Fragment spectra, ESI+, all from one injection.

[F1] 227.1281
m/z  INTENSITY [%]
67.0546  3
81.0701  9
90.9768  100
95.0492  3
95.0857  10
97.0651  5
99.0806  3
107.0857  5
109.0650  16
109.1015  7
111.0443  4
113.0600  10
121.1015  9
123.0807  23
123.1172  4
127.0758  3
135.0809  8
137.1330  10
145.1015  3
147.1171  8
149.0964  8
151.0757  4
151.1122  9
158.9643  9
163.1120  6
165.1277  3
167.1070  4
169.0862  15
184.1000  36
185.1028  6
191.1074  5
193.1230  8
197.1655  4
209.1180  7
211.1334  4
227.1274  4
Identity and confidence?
C12H19O4+; most likely C12H18O4 as [M+H]+. No structure assigned. Some main peaks are unassigned, so the spectrum may be mixed. Retention 3.8 min.

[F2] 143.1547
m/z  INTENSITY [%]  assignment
56.9653  3
62.9294  4
72.0811  15  C4H10N+ (loss of C4H9N)
79.0181  14
84.9599  69
85.0650  5
85.0761  8  C4H9N2+ (loss of C4H10)
86.0966  3
88.0233  10
100.1122  48  C6H14N+ (loss of C2H5N)
101.0711  3
101.1156  3
102.9704  16
103.9557  7
113.1076  3
114.1154  100
115.1188  8
120.0239  4
120.9811  9
121.9665  37
143.1546  15  C8H19N2+ (precursor)
Annotation?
C8H19N2+; most likely C8H18N2 as [M+H]+. No structure assigned. Estimated probability 0.75. Retention 3.6 min.

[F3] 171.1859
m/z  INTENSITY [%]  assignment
55.0548  8  C4H7+
67.0546  9  C5H7+
69.0703  11  C5H9+
71.0495  17
72.0447  7
72.0811  17  C4H10N+ (loss of C6H13N)
81.0702  5  C6H9+ (loss of C4H14N2)
83.0858  10  C6H11+ (loss of C4H12N2)
85.0649  4
86.0966  8  C5H12N+ (loss of C5H11N)
88.9528  13
89.0711  9
93.0700  12  C7H9+ (loss of C3H14N2)
95.0857  9
97.0649  10
100.1122  100  C6H14N+ (loss of C4H9N)
101.1155  5
107.0857  7
109.1014  23
111.0807  26
112.0840  3
113.0601  3
113.1075  21  C6H13N2+ (loss of C4H10)
125.0964  15
125.9614  3
128.1437  6  C8H18N+ (loss of C2H5N)
130.9669  7
142.1469  87
143.1499  6
148.9773  13
153.0914  6
153.1278  3
171.1859  20  C10H23N2+ (precursor)
Identity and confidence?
C10H23N2+; most likely C10H22N2 as [M+H]+. No structure assigned. Estimated probability 0.85. Retention 3.4 min.

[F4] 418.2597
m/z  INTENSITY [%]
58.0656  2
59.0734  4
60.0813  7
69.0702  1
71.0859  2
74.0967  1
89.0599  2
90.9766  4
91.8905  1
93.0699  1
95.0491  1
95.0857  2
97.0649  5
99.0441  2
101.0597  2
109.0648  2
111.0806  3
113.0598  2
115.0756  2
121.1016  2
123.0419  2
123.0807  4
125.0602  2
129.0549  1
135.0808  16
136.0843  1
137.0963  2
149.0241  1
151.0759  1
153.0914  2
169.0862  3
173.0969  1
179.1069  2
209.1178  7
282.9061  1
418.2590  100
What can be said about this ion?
Ranked ion formulas (unconfirmed): C24H36NO5+ (score 0.90, explains 91%). Assuming C24H36NO5+: fragments: 209.1178 C12H17O3+, 179.1069 C11H15O2+, 173.0969 C12H13O+, 169.0862 C9H13O3+, 153.0914 C9H13O2+, 151.0759 C9H11O2+, 149.0241 C8H5O3+, 137.0963 C9H13O+, 135.0808 C9H11O+, 129.0549 C6H9O3+, 125.0602 C7H9O2+, 123.0807 C8H11O+, 121.1016 C9H13+, 115.0756 C6H11O2+, 113.0598 C6H9O2+, 111.0806 C7H11O+, 109.0648 C7H9O+, 101.0597 C5H9O2+, 99.0441 C5H7O2+, 97.0649 C6H9O+, 95.0857 C7H11+, 95.0491 C6H7O+, 93.0699 C7H9+, 71.0859 C5H11+, 69.0702 C5H9+. Retention 3.9 min.

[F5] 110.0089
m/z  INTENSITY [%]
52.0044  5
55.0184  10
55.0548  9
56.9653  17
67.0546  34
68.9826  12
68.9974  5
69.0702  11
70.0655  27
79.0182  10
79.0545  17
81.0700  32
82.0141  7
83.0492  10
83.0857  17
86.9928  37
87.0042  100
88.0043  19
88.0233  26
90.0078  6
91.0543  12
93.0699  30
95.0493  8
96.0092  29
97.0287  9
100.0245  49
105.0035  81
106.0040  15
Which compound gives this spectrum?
Likely magnesium adduct ion: MgC3H4NO2+. Estimated probability 0.88. Retention 3.6 min.

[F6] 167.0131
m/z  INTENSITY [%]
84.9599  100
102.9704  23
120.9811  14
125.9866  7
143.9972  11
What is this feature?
Reads as inorganic or metal-containing ion. Estimated probability 0.80. Retention 3.9 min.

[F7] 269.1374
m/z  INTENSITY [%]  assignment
58.0657  13
80.9482  15
81.0701  12  C6H9+
95.0857  23  C7H11+
97.0650  29  C6H9O+
99.0443  14  C5H7O2+
101.0600  19  C5H9O2+
107.0857  31  C8H11+
109.0650  35  C7H9O+
109.1014  12  C8H13+
111.0443  26  C6H7O2+
111.0808  22  C7H11O+
113.0600  45  C6H9O2+
115.0756  28  C6H11O2+
119.0859  12  C9H11+
121.1014  24  C9H13+
123.0419  18  C5H8NaO2+
123.0807  71  C8H11O+
125.0603  15  C7H9O2+
125.0965  16  C8H13O+
137.0965  13  C9H13O+
141.0915  13  C8H13O2+
149.0964  21  C10H13O+
153.0548  12
153.0912  20  C9H13O2+
155.1067  13  C9H15O2+
165.0914  29  C10H13O2+
167.1073  13  C10H15O2+
173.1328  13
175.1123  16  C12H15O+ (loss of H7NaO4)
191.1068  12  C12H15O2+ (loss of H7NaO3)
193.1234  22  C12H17O2+ (loss of H5NaO3)
195.1011  26  C11H15O3+ (loss of CH7NaO2)
251.1277  12
253.1439  16
269.1364  100  C12H22NaO5+ (precursor)
Identity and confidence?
Best ion formula, uncertain: C12H22NaO5+. A better scan would help confirm this. Estimated probability 0.54. Retention 3.9 min.

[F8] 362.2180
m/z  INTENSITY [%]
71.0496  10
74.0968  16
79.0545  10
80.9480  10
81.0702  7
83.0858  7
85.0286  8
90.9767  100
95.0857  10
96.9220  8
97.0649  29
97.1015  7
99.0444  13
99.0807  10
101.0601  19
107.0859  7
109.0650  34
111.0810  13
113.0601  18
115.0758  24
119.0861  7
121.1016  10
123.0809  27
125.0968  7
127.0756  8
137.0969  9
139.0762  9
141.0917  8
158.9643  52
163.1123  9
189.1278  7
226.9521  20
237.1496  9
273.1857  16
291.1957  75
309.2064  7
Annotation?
Low-mass fragments fit 141.0917 C8H13O2+, 137.0969 C9H13O+, 127.0756 C7H11O2+, 125.0968 C8H13O+, 123.0809 C8H11O+, 121.1016 C9H13+, 119.0861 C9H11+, 115.0758 C6H11O2+, 113.0601 C6H9O2+, 111.0810 C7H11O+, 109.0650 C7H9O+, 107.0859 C8H11+, 101.0601 C5H9O2+, 99.0807 C6H11O+, 99.0444 C5H7O2+, 97.1015 C7H13+, 97.0649 C6H9O+, 95.0857 C7H11+, 85.0286 C4H5O2+, 83.0858 C6H11+, 81.0702 C6H9+, 79.0545 C6H7+, 74.0968 C4H12N+, 71.0496 C4H7O+. Retention 3.9 min.

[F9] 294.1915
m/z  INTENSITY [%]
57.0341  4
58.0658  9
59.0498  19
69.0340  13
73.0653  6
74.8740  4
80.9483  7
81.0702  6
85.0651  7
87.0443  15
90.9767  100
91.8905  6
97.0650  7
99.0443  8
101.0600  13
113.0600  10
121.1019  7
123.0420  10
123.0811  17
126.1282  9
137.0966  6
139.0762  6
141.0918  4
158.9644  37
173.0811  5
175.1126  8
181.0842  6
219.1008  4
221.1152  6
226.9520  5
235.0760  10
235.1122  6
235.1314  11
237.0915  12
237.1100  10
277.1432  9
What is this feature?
Reads as inorganic or metal-containing ion. A better scan would help confirm this. Estimated probability 0.78. Retention 3.7 min.

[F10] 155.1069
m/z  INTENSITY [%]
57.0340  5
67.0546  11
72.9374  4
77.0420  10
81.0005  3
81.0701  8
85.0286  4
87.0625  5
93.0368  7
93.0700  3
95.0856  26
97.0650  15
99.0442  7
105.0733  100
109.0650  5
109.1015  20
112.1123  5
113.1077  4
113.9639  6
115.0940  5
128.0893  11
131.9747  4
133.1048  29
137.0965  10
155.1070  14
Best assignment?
C9H15O2+; most likely C9H14O2 as [M+H]+. No structure assigned. Some main peaks are unassigned, so the spectrum may be mixed. Retention 3.7 min.

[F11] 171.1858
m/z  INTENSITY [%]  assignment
72.0447  5
72.0811  14  C4H10N+ (loss of C6H13N)
83.0858  3
86.0966  9  C5H12N+ (loss of C5H11N)
88.9527  8
89.0711  7
95.0856  5
100.1122  96  C6H14N+ (loss of C4H9N)
101.1156  6
109.1015  5
111.0807  7
113.0601  3
113.1076  26  C6H13N2+ (loss of C4H10)
125.0964  5
128.1438  3
141.1391  3
142.1469  100
143.1500  10
148.9772  5
171.1859  20  C10H23N2+ (precursor)
Best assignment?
C10H23N2+; most likely C10H22N2 as [M+H]+. No structure assigned. Estimated probability 0.88. Retention 4.0 min.
Candidates for C10H22N2 [M+H]+, with the chance of each: N,N,N',N'-tetraethylethene-1,2-diamine, CCN(C=CN(CC)CC)CC: 0.15; other: 0.85

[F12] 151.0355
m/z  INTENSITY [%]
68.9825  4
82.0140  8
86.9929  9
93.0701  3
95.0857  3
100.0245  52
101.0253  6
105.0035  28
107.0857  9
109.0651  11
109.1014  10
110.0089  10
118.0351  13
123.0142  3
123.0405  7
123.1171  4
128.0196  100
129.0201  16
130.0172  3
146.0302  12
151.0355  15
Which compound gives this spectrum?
Likely magnesium adduct ion: MgC5H7N2O2+. Estimated probability 0.79. Retention 3.8 min.

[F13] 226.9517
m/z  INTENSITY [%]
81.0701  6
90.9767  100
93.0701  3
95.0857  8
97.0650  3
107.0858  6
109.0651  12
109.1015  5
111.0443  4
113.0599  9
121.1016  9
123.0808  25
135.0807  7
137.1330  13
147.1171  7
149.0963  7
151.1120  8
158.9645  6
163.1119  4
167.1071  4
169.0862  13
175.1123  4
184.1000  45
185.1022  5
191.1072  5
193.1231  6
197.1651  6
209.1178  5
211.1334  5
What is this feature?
Reads as inorganic or metal-containing ion. A better scan would help confirm this. Estimated probability 0.78. Retention 3.9 min.

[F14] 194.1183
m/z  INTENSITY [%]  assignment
58.0656  22  C3H8N+
69.0702  7  C5H9+
81.0702  5  C6H9+
85.0650  3
89.0598  7
93.0701  13  C7H9+
95.0857  10  C7H11+ (loss of C4H5NO2)
97.0649  4
107.0857  16  C8H11+ (loss of C3H5NO2)
109.0650  4
109.1014  5  C8H13+ (loss of C3H3NO2)
109.9590  3
111.0807  7  C7H11O+ (loss of C4H5NO)
119.0858  6  C9H11+ (loss of C2H5NO2)
121.1015  24  C9H13+ (loss of C2H3NO2)
123.0808  4  C8H11O+ (loss of C3H5NO)
130.0172  6
131.9513  3
135.0444  54  C8H7O2+ (loss of C3H9N)
135.0808  5  C9H11O+ (loss of C2H5NO)
135.1172  100  C10H15+ (loss of CHNO2)
136.1205  12
137.0601  5  C8H9O2+ (loss of C3H7N)
137.0966  36  C9H13O+ (loss of C2H3NO)
149.0601  4
149.1329  10
151.1119  4  C10H15O+ (loss of HNCO)
153.0914  5  C9H13O2+ (loss of C2H3N)
153.1278  5
159.1170  7
170.9730  5
172.9780  4
177.0914  4  C11H13O2+ (loss of NH3)
177.1277  13
177.1642  15
194.1181  92  C11H16NO2+ (precursor)
What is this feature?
Best ion formula, uncertain: C11H16NO2+. Estimated probability 0.78. Retention 3.6 min.

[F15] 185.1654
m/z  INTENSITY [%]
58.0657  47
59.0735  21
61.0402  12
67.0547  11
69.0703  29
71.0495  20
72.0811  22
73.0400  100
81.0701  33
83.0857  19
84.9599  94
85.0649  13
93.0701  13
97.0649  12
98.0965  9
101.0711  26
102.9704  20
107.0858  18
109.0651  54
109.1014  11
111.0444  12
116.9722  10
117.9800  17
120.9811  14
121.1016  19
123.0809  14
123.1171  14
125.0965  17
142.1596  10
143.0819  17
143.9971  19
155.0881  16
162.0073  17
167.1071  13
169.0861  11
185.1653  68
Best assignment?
Low-mass fragments fit 142.1596 C9H20N+, 125.0965 C8H13O+, 123.1171 C9H15+, 109.1014 C8H13+, 101.0711 C4H9N2O+, 98.0965 C6H12N+, 97.0649 C6H9O+, 85.0649 C5H9O+, 83.0857 C6H11+, 81.0701 C6H9+, 73.0400 C2H5N2O+, 72.0811 C4H10N+, 71.0495 C4H7O+, 69.0703 C5H9+, 67.0547 C5H7+, 58.0657 C3H8N+. Retention 3.6 min.

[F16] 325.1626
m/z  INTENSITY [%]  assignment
57.0340  8  C3H5O+
58.0657  3
59.0497  100  C3H7O+
97.0650  6  C6H9O+
111.0442  3
115.0757  12  C6H11O2+
117.0913  28  C6H13O2+
123.0419  10  C5H8NaO2+
123.0807  5  C8H11O+
135.0809  4
135.1172  3
137.0578  4  C6H10NaO2+
175.1335  7  C9H19O3+
179.1066  3
193.0843  4
197.0790  4  C8H14NaO4+
309.2276  13
325.1628  27  C15H26NaO6+ (precursor)
Identity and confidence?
Best ion formula, uncertain: C15H26NaO6+. Estimated probability 0.62. Retention 3.9 min.

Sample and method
MS platform: Q Exactive
Run type: blank
Study: Nicotine Feeding Response Metabolomics
MassIVE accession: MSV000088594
